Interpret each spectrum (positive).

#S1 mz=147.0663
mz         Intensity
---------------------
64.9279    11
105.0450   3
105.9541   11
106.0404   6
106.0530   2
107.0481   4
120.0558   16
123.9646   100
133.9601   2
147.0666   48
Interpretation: Composition C7H7N4+; not identified further. This scan alone may not settle the call. Much of the strong signal is not assigned to this ion. RT 20.6 min.

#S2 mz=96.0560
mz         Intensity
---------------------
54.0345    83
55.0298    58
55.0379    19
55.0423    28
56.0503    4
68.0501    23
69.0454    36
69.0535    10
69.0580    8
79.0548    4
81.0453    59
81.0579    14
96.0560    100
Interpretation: Best ion formula, uncertain: C4H6N3+. Estimated probability 0.70. RT 20.6 min.
Peaks:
- 96.0560 = precursor
- 69.0454 = C3H5N2+
- 56.0503 = C3H6N+
- 55.0298 = C2H3N2+
- 54.0345 = C3H4N+
Candidates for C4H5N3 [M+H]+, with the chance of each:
- 2-aminopyrimidine, Nc1ncccn1: 14%
- other: 86%

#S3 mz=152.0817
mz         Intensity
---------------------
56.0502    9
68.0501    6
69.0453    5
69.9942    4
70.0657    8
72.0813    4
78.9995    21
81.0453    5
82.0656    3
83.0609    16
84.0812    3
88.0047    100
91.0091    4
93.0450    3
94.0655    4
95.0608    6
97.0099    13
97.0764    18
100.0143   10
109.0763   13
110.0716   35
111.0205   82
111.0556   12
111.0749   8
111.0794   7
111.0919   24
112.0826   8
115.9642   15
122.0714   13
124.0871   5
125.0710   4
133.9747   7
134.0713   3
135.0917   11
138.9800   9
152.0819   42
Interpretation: Composition C7H10N3O+; not identified further. Another ion of the same compound would help confirm this. RT 20.6 min.

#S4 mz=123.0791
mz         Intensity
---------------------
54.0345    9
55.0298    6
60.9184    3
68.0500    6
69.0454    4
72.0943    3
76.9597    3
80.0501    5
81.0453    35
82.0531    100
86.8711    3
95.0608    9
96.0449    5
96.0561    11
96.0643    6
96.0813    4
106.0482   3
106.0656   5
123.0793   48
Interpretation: By mass alone: 96.0561 C4H6N3+, 95.0608 C5H7N2+, 81.0453 C4H5N2+, 80.0501 C5H6N+, 68.0500 C4H6N+, 55.0298 C2H3N2+, 54.0345 C3H4N+. No formula scored well. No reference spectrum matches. RT 20.6 min.

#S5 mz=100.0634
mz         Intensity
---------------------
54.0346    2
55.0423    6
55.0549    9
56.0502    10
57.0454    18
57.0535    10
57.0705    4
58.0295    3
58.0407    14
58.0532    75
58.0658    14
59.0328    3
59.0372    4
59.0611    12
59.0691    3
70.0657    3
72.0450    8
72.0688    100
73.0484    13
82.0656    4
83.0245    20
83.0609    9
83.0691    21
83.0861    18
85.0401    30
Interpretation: Mass differences fit CO to 72.0688, C2H2O to 58.0532. By mass alone: 85.0401 C3H5N2O+, 83.0609 C4H7N2+, 72.0450 C3H6NO+, 59.0611 C2H7N2+, 58.0658 C3H8N+, 57.0454 C2H5N2+, 56.0502 C3H6N+, 55.0549 C4H7+. No formula scored well. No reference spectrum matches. RT 20.6 min.

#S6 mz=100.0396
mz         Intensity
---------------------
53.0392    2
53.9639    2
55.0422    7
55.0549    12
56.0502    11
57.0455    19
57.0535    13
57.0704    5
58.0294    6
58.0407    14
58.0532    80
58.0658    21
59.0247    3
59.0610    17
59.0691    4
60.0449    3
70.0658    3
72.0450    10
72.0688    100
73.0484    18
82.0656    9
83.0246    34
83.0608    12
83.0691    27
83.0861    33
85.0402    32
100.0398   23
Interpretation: Best ion formula, uncertain: C4H6NO2+. The call may need more than this one scan. Much of the strong signal is not assigned to this ion. RT 20.6 min.

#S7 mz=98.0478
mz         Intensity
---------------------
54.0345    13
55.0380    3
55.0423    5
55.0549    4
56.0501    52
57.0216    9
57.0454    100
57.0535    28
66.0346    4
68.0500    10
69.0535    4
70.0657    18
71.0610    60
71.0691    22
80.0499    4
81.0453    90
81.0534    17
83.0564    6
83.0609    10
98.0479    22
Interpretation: By mass alone: 81.0453 C4H5N2+, 68.0500 C4H6N+, 57.0454 C2H5N2+, 56.0501 C3H6N+, 54.0345 C3H4N+. No formula scored well. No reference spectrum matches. RT 20.6 min.

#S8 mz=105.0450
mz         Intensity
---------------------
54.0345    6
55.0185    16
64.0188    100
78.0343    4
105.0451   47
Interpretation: Best ion formula, uncertain: C6H5N2+. May be an in-source fragment. Estimated probability 0.81. RT 20.6 min.
Peaks:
- 105.0451 = precursor
- 78.0343 = C5H4N+
- 64.0188 = C4H2N+

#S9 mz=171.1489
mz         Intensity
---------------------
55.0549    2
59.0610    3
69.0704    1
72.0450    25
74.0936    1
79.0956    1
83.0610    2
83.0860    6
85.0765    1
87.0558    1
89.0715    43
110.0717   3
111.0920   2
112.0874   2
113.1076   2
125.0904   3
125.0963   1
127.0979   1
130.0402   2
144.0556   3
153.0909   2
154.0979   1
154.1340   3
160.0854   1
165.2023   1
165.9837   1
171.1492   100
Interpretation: Tentatively 3-Cyclohexyl-1,1-dimethylurea, CN(C)C(=O)NC1CCCCC1 (C9H18N2O, [M+H]+). Estimated probability 0.65. RT 20.6 min.
Peaks:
- 171.1492 = precursor
- 113.1076 = C6H13N2+
- 111.0920 = C6H11N2+
- 89.0715 = C3H9N2O+
- 83.0860 = C6H11+
- 83.0610 = C4H7N2+
- 72.0450 = C3H6NO+
- 59.0610 = C2H7N2+
Candidates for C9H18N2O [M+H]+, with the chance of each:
- 3-Cyclohexyl-1,1-dimethylurea, CN(C)C(=O)NC1CCCCC1: 65%
- other: 35%

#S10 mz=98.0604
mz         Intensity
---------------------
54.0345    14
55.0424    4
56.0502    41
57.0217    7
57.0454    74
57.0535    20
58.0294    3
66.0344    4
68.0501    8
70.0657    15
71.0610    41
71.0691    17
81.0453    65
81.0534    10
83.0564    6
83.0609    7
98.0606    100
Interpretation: Mass differences fit CO to 70.0657, CH2O to 68.0501, C2H2O to 56.0502. By mass alone: 70.0657 C4H8N+, 68.0501 C4H6N+, 66.0344 C4H4N+, 57.0454 C2H5N2+, 56.0502 C3H6N+, 54.0345 C3H4N+. Often a marker: 70.0657 (proline immonium); isomers are possible. No formula scored well. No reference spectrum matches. RT 20.6 min.

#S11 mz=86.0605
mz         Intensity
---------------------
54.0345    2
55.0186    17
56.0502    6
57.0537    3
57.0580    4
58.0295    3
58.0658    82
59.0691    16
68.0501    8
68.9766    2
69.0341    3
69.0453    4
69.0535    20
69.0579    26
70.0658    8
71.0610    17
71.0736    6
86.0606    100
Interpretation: C4H8NO+; most likely C4H7NO as [M+H]+. No structure assigned. Estimated probability 0.80. RT 20.7 min.
Peaks:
- 86.0606 = precursor
- 68.0501 = C4H6N+
- 58.0658 = C3H8N+
- 56.0502 = C3H6N+
- 55.0186 = C3H3O+

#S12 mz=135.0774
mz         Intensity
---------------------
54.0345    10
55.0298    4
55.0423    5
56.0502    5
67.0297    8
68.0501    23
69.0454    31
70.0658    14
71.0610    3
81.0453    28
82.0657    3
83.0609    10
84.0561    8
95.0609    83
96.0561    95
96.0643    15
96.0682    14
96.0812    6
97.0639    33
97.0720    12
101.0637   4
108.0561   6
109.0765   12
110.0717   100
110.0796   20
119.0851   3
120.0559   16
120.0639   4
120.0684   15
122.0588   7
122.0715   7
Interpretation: Mass differences fit 3 H2O to 81.0453. By mass alone: 122.0715 C6H8N3+, 120.0559 C6H6N3+, 84.0561 C3H6N3+, 83.0609 C4H7N2+, 70.0658 C4H8N+, 69.0454 C3H5N2+, 68.0501 C4H6N+. No formula scored well. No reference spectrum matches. RT 20.7 min.

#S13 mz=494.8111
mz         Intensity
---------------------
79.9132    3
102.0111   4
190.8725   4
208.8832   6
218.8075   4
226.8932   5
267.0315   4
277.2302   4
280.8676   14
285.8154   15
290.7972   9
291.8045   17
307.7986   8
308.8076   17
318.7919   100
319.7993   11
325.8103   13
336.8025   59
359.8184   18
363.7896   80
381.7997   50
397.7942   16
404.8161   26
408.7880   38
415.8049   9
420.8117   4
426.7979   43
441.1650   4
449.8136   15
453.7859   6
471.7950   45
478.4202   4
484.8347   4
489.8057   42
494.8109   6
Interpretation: Likely inorganic or metal-containing ion. Estimated probability 0.80. RT 20.7 min.

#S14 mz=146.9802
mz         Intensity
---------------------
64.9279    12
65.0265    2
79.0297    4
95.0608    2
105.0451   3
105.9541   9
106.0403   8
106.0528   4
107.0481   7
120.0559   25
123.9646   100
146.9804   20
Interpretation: Likely magnesium adduct ion: MgC2H4N2O2Cl+. Estimated probability 0.69. RT 20.7 min.

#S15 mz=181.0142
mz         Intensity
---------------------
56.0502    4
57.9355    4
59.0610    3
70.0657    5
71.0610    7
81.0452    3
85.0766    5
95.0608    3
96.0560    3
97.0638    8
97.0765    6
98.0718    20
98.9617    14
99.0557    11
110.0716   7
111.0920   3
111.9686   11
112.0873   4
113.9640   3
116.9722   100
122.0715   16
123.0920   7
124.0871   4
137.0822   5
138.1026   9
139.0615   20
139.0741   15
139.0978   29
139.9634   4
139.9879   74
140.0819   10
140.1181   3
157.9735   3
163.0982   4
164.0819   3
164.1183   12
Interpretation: Likely nickel adduct ion: NiC6H9N3+. This scan alone may not settle the call. Estimated probability 0.71. RT 20.7 min.

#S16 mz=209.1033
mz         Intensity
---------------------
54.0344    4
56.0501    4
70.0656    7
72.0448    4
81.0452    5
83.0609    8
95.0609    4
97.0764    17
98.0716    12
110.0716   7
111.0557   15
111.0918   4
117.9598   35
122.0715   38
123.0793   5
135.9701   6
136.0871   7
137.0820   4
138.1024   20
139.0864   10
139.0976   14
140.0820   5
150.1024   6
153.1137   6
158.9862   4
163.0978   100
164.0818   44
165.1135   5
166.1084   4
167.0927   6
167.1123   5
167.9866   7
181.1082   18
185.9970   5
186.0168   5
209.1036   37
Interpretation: C9H13N4O2+; most likely C9H12N4O2 as [M+H]+. No structure assigned. Estimated probability 0.78. RT 20.7 min.
Peaks:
- 209.1036 = precursor
- 181.1082 = C8H13N4O+
- 167.0927 = C7H11N4O+
- 165.1135 = C8H13N4+
- 164.0818 = C8H10N3O+
- 163.0978 = C8H11N4+
- 153.1137 = C7H13N4+
- 150.1024 = C8H12N3+
- 140.0820 = C6H10N3O+
- 139.0976 = C6H11N4+
- 139.0864 = C7H11N2O+
- 138.1024 = C7H12N3+
- 136.0871 = C7H10N3+
- 122.0715 = C6H8N3+
- 111.0557 = C5H7N2O+
- 110.0716 = C5H8N3+
- 98.0716 = C4H8N3+
- 97.0764 = C5H9N2+
- 83.0609 = C4H7N2+
- 81.0452 = C4H5N2+
- 72.0448 = C3H6NO+
- 70.0656 = C4H8N+
- 56.0501 = C3H6N+

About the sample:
Instrument: Q Exactive
This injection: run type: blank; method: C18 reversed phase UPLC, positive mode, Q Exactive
Study: Massive Cotton pos gutcontent faeces
Accession: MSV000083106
